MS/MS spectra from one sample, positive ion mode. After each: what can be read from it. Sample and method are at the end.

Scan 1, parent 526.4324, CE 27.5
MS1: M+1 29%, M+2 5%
Low abundance: 87.0448 [C4H7O2+] 130.0864 164.9207 165.1273 [C11H17O+] 178.9240 181.9395 189.7757 221.1388 249.1004 369.0999
Less abundant: 80.9486 107.0709 [C4H11O3+] 149.1177 [C7H17O3+] 222.8800 224.8770 327.2016 [C14H31O8+] 362.0979
Abundant: 89.0604 97.0073 133.0863 177.1128
C27H60NO8+; most likely C27H56O8 as [M+NH4]+. No structure assigned. Likely class: Organooxygen compounds. RT = 64 s.
Candidates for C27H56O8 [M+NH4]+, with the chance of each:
- CCCCCCCCCCCCCOCCOCCOCCOCCOCCOCCOCCO 0.44
- CC(C)CCCCCCCCCCOCCOCCOCCOCCOCCOCCOCCO 0.08
- other 0.48

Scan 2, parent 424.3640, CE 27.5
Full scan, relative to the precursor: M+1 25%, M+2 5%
Low abundance: 65.9300 81.8753 101.0601 [C5H9O2+] 104.8843 132.0407 149.1176 [C7H17O3+] 259.0713 285.0073 308.7617
Less abundant: 57.0708 [C4H9+] 71.0864 [C5H11+] 82.9457 97.0061 97.0088 164.9211 177.1129 195.1229 [C8H19O5+] 306.8526
Abundant: 80.9486 89.0604 133.0863 239.1496 [C10H23O6+]
The ion is C22H50NO6+. Likely class: Organooxygen compounds. RT = 64 s

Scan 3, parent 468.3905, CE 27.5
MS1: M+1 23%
Less abundant: 57.0708 [C4H9+] 74.9859 80.0947 80.9485 92.9026 97.0069 97.0470 149.1178 [C7H17O3+] 177.1128 184.1869 195.1231 [C8H19O5+] 212.9094 224.8766 258.1136 291.8948 387.2753 419.0913 419.9669
Abundant: 89.0604 133.0864 164.9211 283.1758 [C12H27O7+]
[M+NH4]+ of C24H50O7; a weak lead is Hexaethylene glycol monododecyl ether, CCCCCCCCCCCCOCCOCCOCCOCCOCCOCCO or something close to it. RT = 64 s.
Candidates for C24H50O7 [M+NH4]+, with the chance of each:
- Hexaethylene glycol monododecyl ether, CCCCCCCCCCCCOCCOCCOCCOCCOCCOCCO 0.63
- other 0.37

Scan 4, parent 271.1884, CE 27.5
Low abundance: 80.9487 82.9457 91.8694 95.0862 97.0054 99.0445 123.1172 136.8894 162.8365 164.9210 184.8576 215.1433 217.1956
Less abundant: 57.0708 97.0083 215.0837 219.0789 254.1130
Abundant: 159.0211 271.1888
No confident formula. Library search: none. The spectrum may be mixed. RT = 65 s

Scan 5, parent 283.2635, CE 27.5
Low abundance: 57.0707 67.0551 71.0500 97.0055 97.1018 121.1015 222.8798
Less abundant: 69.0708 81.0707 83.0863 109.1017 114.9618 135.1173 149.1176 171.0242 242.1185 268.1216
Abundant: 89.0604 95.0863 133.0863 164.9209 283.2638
Best ion formula, uncertain: C18H35O2+. The spectrum may be mixed. RT = 66 s

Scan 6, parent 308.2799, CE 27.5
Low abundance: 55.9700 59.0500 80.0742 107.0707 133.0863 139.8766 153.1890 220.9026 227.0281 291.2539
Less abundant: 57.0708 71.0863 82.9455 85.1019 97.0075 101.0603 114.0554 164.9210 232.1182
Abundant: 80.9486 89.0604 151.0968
C16H38NO4+; most likely C16H34O4 as [M+NH4]+. No structure assigned. The spectrum may be mixed. RT = 66 s

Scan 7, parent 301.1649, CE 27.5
Low abundance: 65.8886 89.0605 [C4H9O2+] 90.0640 133.0864 [C6H13O3+] 134.0894 140.1438 180.8953
Less abundant: 55.0188 [C3H3O+] 58.0660 73.0293 [C3H5O2+] 97.0075 164.9210 301.1619
Abundant: 65.8904 113.0602 [C6H9O2+]
C15H25O6+; most likely C15H24O6 as [M+H]+. No structure assigned. A better scan would help confirm this. The spectrum may be mixed. RT = 66 s.
Candidates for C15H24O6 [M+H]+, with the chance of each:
- 2-[2-(2-prop-2-enoyloxypropoxy)propoxy]propyl prop-2-enoate, C=CC(=O)OCC(C)OCC(C)OCC(C)OC(=O)C=C 0.27
- C=CC(=O)OCC(C)OCC(C)OC(C)COC(=O)C=C 0.09
- C=CC(=O)OC(C)COCC(C)OCC(C)OC(=O)C=C 0.08
- 3-[3-(3-prop-2-enoyloxypropoxy)propoxy]propyl prop-2-enoate, C=CC(=O)OCCCOCCCOCCCOC(=O)C=C 0.03
- other 0.53

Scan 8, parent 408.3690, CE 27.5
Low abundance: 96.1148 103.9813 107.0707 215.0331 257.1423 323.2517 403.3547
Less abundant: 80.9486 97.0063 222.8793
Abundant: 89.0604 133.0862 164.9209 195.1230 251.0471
Best ion formula, uncertain: C22H50NO5+. This spectrum alone may not be enough to confirm it. Some main peaks are unassigned, so the spectrum may be mixed. The spectrum may be mixed. RT = 66 s

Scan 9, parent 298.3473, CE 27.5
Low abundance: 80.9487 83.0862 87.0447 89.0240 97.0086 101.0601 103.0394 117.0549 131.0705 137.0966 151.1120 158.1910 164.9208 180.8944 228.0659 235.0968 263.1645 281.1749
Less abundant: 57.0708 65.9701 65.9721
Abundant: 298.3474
Best ion formula, uncertain: C20H44N+. The spectrum may be mixed. RT = 67 s

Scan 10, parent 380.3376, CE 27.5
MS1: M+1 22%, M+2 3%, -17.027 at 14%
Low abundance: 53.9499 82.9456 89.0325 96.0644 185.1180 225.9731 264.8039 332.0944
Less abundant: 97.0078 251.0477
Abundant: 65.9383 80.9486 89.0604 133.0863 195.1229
The ion is C20H46NO5+. Some main peaks are unassigned, so the spectrum may be mixed. RT = 67 s

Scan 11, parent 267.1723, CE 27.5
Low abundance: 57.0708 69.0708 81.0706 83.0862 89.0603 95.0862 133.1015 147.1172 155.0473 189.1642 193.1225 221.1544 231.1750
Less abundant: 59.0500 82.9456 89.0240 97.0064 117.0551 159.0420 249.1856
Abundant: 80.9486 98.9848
Low-mass fragments fit 147.1172 C11H15+, 133.1015 C10H13+, 117.0551 C5H9O3+, 95.0862 C7H11+, 89.0603 C4H9O2+, 89.0240 C3H5O3+, 83.0862 C6H11+, 59.0500 C3H7O+. No confident formula. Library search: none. The spectrum may be mixed. RT = 67 s

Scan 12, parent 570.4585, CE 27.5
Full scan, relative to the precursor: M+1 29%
Less abundant: 68.0046 80.9486 97.0062 97.0092 137.0043 149.1177 [C7H17O3+] 164.9773 177.1126 [C8H17O4+] 180.8395 222.8795 238.2292 249.0247 280.7169 362.3593 442.5168 472.1201 483.2879 489.3699
Abundant: 89.0604 [C4H9O2+] 133.0863 [C6H13O3+]
C29H64NO9+; most likely C29H60O9 as [M+NH4]+. No structure assigned. A better scan would help confirm this. RT = 67 s.
Candidates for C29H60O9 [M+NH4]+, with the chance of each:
- CCCCCCCCCCCCCOCCOCCOCCOCCOCCOCCOCCOCCO 0.25
- other 0.75

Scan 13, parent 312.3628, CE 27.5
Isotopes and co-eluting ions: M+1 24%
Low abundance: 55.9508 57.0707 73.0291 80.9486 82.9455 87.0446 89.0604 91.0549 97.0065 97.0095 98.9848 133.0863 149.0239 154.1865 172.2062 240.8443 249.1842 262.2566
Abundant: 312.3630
Low-mass fragments fit 172.2062 C11H26N+, 91.0549 C7H7+, 89.0604 C4H9O2+, 87.0446 C4H7O2+, 73.0291 C3H5O2+, 57.0707 C4H9+. Often a marker: 91.0549 (benzyl or tropylium); isomers are possible. No confident formula. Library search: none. RT = 68 s

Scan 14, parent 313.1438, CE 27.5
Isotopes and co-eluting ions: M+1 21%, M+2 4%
Low abundance: 82.9456 159.0208 191.0707 [C11H11O3+] 209.0813 [C11H13O4+] 215.0839
Less abundant: 80.9486 149.0237 [C8H5O3+]
Abundant: 91.0549 [C7H7+]
Likely Benzyl butyl phthalate, CCCCOC(=O)c1ccccc1C(=O)OCc1ccccc1 or a close isomer (C19H20O4, [M+H]+). Likely class: Benzene and substituted derivatives. RT = 68 s.
Candidates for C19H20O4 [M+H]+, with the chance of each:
- Benzyl butyl phthalate, CCCCOC(=O)c1ccccc1C(=O)OCc1ccccc1 0.82
- other 0.18

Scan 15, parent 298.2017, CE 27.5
Low abundance: 80.9485 81.0705 [C6H9+] 89.0604 96.8772 131.0536 141.0552 [C7H9O3+] 143.9261 151.1118 [C10H15O+] 164.9212 179.1074 [C11H15O2+] 180.8946 235.0960 262.0975 263.1642 281.1742
Less abundant: 87.0448 [C4H7O2+] 97.0068 131.0708 [C6H11O3+] 137.0965 [C9H13O+]
Abundant: 57.0708 [C4H9+]
C16H28NO4+; most likely C16H24O4 as [M+NH4]+. No structure assigned. The spectrum may be mixed. RT = 69 s

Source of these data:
Species: Homo sapiens
Instrument: Thermo Q Exactive Orbitrap
Run details: material: Adipocyte spheroids; time: day 12; extract: hexane phase; method: hexane phase; reversed phase C18; positive mode; treatment: adipogenic differentiation cocktail; strain: TERT-hWA
Study: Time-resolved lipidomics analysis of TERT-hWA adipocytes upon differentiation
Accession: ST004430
